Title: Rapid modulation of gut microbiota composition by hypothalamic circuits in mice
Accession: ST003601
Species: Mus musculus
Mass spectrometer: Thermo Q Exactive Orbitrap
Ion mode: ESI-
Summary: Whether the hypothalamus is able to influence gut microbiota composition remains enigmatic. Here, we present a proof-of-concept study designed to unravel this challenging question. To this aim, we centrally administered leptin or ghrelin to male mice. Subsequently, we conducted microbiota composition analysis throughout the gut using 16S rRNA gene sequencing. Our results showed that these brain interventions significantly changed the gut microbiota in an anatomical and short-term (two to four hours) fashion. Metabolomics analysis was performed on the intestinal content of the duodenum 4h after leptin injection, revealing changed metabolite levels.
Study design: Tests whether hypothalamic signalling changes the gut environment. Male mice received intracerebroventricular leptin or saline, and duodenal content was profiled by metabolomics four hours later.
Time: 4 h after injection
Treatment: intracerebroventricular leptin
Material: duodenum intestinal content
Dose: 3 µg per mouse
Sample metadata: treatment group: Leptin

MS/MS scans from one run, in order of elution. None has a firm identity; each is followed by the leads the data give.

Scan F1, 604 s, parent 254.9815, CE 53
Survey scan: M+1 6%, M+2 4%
59.014 21 C2H3O2- (loss of C4H4O7S)
80.966 72 HO3S- (loss of C6H6O6)
91.993 39
99.010 41 C4H3O3- (loss of C2H4O6S)
112.990 100
253.150 27
Ion formula probably C6H7O9S-. (p = 0.50).
Structure candidates for C6H8O9S [M-H]-, most likely first: ascorbic acid 2-sulfate, O=C1OC(C(O)CO)C(O)=C1OS(=O)(=O)O 25%; something else 75%

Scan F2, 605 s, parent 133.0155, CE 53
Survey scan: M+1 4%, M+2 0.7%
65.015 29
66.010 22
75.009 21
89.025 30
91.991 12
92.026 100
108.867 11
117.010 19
Ion formula probably C5HN4O-. Some main peaks are unassigned, so the spectrum may be mixed.

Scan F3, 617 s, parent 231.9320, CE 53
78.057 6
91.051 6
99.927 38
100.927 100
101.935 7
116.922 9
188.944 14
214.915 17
Likely inorganic or metal-containing ion. (p = 0.80)

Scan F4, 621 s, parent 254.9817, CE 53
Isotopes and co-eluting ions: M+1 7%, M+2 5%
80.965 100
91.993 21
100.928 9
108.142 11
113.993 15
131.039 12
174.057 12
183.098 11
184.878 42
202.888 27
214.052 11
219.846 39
Likely inorganic or metal-containing ion. (p = 0.80)

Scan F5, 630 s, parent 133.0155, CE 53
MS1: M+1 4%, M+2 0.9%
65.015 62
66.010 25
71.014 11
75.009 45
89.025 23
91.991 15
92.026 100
Ion formula probably C5HN4O-. Some main peaks are unassigned, so the spectrum may be mixed.

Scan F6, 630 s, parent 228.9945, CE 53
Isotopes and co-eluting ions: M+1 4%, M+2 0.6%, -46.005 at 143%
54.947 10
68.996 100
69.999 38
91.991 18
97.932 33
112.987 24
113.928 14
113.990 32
Composition C4H3F6O4-; not identified further. This ion alone may not settle the call.

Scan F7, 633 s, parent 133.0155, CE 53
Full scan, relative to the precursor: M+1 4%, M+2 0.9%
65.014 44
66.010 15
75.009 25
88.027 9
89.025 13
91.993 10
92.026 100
Ion formula probably C5HN4O-. Some main peaks are unassigned, so the spectrum may be mixed.

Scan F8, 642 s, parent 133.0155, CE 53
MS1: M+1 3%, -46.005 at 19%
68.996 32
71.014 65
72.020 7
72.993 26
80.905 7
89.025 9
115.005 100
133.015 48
Ion formula probably C5HN4O-. A better scan would help confirm this.

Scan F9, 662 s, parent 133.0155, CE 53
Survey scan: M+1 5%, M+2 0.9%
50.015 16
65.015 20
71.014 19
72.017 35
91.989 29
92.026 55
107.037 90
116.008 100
Ion formula probably C5HN4O-. A better scan would help confirm this. Some main peaks are unassigned, so the spectrum may be mixed.

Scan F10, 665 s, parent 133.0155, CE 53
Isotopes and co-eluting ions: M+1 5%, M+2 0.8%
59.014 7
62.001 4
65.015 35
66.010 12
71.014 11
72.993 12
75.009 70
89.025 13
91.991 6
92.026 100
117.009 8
Composition C4H5O5-; not identified further. Some main peaks are unassigned, so the spectrum may be mixed.

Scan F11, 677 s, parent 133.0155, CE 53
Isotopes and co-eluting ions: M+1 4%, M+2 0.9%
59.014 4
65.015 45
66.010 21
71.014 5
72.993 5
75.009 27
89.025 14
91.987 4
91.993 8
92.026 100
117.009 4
Ion formula probably C5HN4O-. Some main peaks are unassigned, so the spectrum may be mixed.

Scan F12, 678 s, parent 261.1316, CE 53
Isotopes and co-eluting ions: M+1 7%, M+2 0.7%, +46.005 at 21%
88.041 100 C3H6NO2- (loss of C5H11N5O2)
89.039 10
89.044 46
91.993 6
Ion formula probably C8H17N6O4-. A better scan would help confirm this. (p = 0.80).
Structure candidates for C4H9N3O2 [2M-H]-, most likely first: Creatine, CN(CC(=O)O)C(=N)N 30%; something else 70%

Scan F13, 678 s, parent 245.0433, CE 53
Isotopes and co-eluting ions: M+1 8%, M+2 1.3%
61.988 10
78.959 100 O3P- (loss of C6H14O5)
91.991 2
96.971 4
152.997 3
154.000 3
171.007 2
172.011 3
[M-H]- of C6H15O8P; best candidate, uncertain: glycero-3-phospho-(1'-glycerol), O=P(O)(OCC(O)CO)OCC(O)CO. (p = 0.57).
Structure candidates for C6H15O8P [M-H]-, most likely first: glycero-3-phospho-(1'-glycerol), O=P(O)(OCC(O)CO)OCC(O)CO 57%; bis(1,3-dihydroxypropan-2-yl) hydrogen phosphate, O=P(O)(OC(CO)CO)OC(CO)CO 8%; something else 35%

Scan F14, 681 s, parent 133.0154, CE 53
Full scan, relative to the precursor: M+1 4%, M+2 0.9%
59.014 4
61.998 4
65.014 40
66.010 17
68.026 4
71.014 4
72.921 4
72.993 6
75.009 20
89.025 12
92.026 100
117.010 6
Ion formula probably C5HN4O-. A better scan would help confirm this. Some main peaks are unassigned, so the spectrum may be mixed.

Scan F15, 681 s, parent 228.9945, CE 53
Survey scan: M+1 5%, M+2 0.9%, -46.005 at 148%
55.011 7
68.996 100 CF3- (loss of C3H3F3O4)
69.999 34
91.991 20
95.926 9
112.987 17
113.990 20
165.024 11
226.184 10
Composition C4H3F6O4-; not identified further. A better scan would help confirm this. (p = 0.97)

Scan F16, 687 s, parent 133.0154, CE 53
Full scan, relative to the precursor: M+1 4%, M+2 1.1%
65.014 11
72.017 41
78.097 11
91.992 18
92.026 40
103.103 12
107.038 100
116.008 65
Ion formula probably C5HN4O-. A better scan would help confirm this. Some main peaks are unassigned, so the spectrum may be mixed.

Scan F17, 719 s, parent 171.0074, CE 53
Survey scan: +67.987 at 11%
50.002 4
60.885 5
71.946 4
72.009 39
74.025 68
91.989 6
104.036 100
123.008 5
Low-mass fragments fit 74.025 C2H4NO2-.

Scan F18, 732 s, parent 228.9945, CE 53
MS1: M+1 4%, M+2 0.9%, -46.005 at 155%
61.988 8
68.996 100 CF3- (loss of C3H3F3O4)
69.999 19
82.084 5
91.991 14
112.987 13
113.990 12
Ion formula probably C4H3F6O4-. A better scan would help confirm this. (p = 0.83)

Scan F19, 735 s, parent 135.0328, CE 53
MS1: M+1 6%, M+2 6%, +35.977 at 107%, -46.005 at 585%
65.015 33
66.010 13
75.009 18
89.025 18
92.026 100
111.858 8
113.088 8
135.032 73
Mass differences fit HNCO to 92.026.
